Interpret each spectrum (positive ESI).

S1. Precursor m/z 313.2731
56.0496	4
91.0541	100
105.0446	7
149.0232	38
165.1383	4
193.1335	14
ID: Low-mass fragments fit 105.0446 C6H5N2+, 91.0541 C7H7+. Possible markers: 91.0541 (benzyl or tropylium). The spectrum may be mixed. Retention 209 s. Collision energy 40.

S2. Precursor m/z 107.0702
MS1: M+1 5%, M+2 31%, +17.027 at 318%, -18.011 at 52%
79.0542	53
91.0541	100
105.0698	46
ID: The ion is C4H11O3+. A better scan would help confirm this. Some main peaks are unassigned, so the spectrum may be mixed. Retention 209 s. Collision energy 40.

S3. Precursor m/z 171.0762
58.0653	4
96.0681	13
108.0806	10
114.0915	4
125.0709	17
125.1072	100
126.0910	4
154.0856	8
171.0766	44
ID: Tentative composition C7H11N2O3+. The spectrum may be mixed. Retention 210 s. Collision energy 40.

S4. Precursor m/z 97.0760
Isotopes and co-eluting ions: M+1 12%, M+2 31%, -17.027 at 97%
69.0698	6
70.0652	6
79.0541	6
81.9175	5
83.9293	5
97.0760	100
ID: The ion is C5H9N2+. Retention 211 s. Collision energy 40.

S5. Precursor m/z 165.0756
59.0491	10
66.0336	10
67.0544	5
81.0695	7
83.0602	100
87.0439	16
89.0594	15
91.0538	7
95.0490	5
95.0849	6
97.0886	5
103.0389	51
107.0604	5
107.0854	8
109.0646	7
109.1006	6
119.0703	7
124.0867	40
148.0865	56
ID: C6H13O5+; most likely C6H12O5 as [M+H]+. No structure assigned. The spectrum may be mixed. Retention 211 s. Collision energy 40.

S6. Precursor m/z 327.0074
57.0700	60	C4H9+
98.9840	100
109.1013	8	C8H13+
127.1115	34	C8H15O+
174.9922	23
229.2473	10
304.2882	6
309.1589	6
ID: Tentative composition C9H19Cl3O4P+. Confidence 0.62. The spectrum may be mixed. Retention 212 s. Collision energy 40.

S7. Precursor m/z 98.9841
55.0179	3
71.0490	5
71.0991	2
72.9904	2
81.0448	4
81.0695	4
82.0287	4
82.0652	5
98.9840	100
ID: Tentative composition C2H4KO2+. May be an in-source fragment. The spectrum may be mixed. Retention 212 s. Collision energy 40.

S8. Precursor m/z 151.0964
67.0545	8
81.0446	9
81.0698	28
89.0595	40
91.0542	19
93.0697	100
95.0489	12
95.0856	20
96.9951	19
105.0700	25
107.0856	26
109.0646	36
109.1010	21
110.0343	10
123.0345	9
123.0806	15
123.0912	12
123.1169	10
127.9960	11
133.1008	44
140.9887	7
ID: C6H15O4+; most likely C6H14O4 as [M+H]+. No structure assigned. Some main peaks are unassigned, so the spectrum may be mixed. The spectrum may be mixed. Retention 213 s. Collision energy 40.

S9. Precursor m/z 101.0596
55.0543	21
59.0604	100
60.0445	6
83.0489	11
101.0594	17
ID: The ion is C5H9O2+. A better scan would help confirm this. Some main peaks are unassigned, so the spectrum may be mixed. The spectrum may be mixed. Retention 213 s. Collision energy 40.

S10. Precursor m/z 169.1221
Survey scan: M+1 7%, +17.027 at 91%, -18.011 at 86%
67.0542	27	C5H7+
81.0699	60	C6H9+
83.8727	19
93.0698	93	C7H9+
95.0858	25	C7H11+
107.0855	49	C8H11+
109.0651	38	C7H9O+
109.1011	39	C8H13+
111.0803	53	C7H11O+
123.0807	27	C8H11O+
123.1167	62	C9H15+
124.1120	100
126.1280	27
133.1012	48	C10H13+
151.1107	38	C10H15O+
ID: C10H17O2+; most likely C10H16O2 as [M+H]+. No structure assigned. Class: Lactones. Confidence 0.96. Retention 214 s. Collision energy 40.

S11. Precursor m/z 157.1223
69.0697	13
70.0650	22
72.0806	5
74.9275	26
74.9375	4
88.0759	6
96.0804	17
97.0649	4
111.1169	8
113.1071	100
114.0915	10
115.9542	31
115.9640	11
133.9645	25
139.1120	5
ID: Low-mass fragments fit 139.1120 C9H15O+, 114.0915 C6H12NO+, 113.1071 C6H13N2+, 111.1169 C8H15+, 96.0804 C6H10N+, 88.0759 C4H10NO+, 69.0697 C5H9+. The spectrum may be mixed. Retention 214 s. Collision energy 40.

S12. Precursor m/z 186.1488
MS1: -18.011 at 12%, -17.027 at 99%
72.0808	77	C4H10N+
93.0700	100	C7H9+
107.0857	51	C8H11+
133.1010	39	C10H13+
142.1424	39
ID: Tentative composition C10H20NO2+. Confidence 0.87. Retention 217 s. Collision energy 40.

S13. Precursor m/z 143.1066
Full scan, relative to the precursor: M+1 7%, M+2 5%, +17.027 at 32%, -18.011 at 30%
55.0543	51	C4H7+
59.0493	50	C3H7O+
71.0492	26	C4H7O+
78.9003	11
79.0548	11	C6H7+
83.0854	34	C6H11+
85.0646	19	C5H9O+
97.1010	100	C7H13+
100.1118	15
107.0849	12	C8H11+
125.0960	15	C8H13O+
143.1066	42	C8H15O2+ (precursor)
ID: C8H15O2+; most likely C8H14O2 as [M+H]+. No structure assigned. Confidence 0.72. Retention 217 s. Collision energy 40.

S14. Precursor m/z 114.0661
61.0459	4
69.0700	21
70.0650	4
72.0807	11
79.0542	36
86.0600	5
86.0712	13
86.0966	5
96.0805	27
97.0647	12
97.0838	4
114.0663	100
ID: Tentative composition C4H8N3O+. The call may need more than this one scan. The spectrum may be mixed. Retention 218 s. Collision energy 40.

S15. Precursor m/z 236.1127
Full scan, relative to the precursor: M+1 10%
77.0375	11	C6H5+
146.9883	24
159.0648	100	C7H11O4+
ID: Tentatively triacetin, CC(=O)OCC(COC(C)=O)OC(C)=O or a related isomer (C9H14O6, [M+NH4]+). Confidence 0.52. Retention 218 s. Collision energy 40.
Possible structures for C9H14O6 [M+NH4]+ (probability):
  triacetin, CC(=O)OCC(COC(C)=O)OC(C)=O 48%
  not listed 52%

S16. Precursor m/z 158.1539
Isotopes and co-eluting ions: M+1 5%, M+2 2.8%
57.0700	6	C4H9+
58.0653	8	C3H8N+
60.0445	2	C2H6NO+
69.0336	1	C4H5O+
70.0288	2
70.0651	2	C4H8N+
72.0806	11	C4H10N+
75.9352	8
84.0806	2	C5H10N+
85.0646	2	C5H9O+
87.0437	1
88.0393	11
93.9460	3
98.0964	1	C6H12N+
99.0078	3
102.0912	24	C5H12NO+
112.0755	8
114.0912	30	C6H12NO+
114.1105	5
116.9617	11
123.1166	2	C9H15+
134.9727	7
134.9827	1
140.0691	1
158.1538	100	C9H20NO+ (precursor)
ID: C9H20NO+; most likely C9H19NO as [M+H]+. No structure assigned. Confidence 0.88. Retention 219 s. Collision energy 40.

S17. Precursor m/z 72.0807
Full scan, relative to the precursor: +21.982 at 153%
55.0179	4
55.0544	18	C4H7+
61.3702	3
68.0428	3
72.0807	100	C4H10N+ (precursor)
ID: The ion is C4H10N+. Confidence 1.00. Retention 220 s. Collision energy 40.

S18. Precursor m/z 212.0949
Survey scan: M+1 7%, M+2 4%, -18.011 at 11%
57.0699	5	C4H9+
58.0652	17	C3H8N+
59.0490	14	C3H7O+
72.0807	65	C4H10N+
88.0751	7	C4H10NO+
90.0913	88	C4H12NO+
92.0953	5
102.0001	5	C3H4NOS+
123.0105	8	C3H7O3S+
125.0065	100
170.0635	29
171.1836	4
ID: C7H18NO4S+; most likely C7H17NO4S as [M+H]+. No structure assigned. Class: Organic sulfonic acids and derivatives. Confidence 0.74. Retention 220 s. Collision energy 40.
Possible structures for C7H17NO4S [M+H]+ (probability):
  C[N+](C)(CCO)CCCS(=O)(=O)[O-] 34%
  CCN(CCO)CCCS(=O)(=O)O (in silico) 4%
  not listed 62%

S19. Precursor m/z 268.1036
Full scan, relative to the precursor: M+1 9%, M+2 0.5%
136.0617	100	C5H6N5+
268.1035	14	C10H14N5O4+ (precursor)
ID: Tentative composition C10H14N5O4+. A better scan would help confirm this. Confidence 0.89. Retention 221 s. Collision energy 40.
Possible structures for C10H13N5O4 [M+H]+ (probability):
  2-(hydroxymethyl)-5-(2-imino-1H-purin-9-yl)oxolane-3,4-diol, N=c1nc2c(c[nH]1)ncn2C1OC(CO)C(O)C1O 11%
  Adenosine, Nc1ncnc2c1ncn2C1OC(CO)C(O)C1O 5%
  2-(6-aminopurin-9-yl)-5-methoxyoxolane-3,4-diol, COC1OC(n2cnc3c(N)ncnc32)C(O)C1O 4%
  not listed 80%

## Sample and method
Acquired on: Thermo Q Exactive HF-X Orbitrap
Run type: pooled QC
Method: data-dependent MS/MS, positive mode
Sample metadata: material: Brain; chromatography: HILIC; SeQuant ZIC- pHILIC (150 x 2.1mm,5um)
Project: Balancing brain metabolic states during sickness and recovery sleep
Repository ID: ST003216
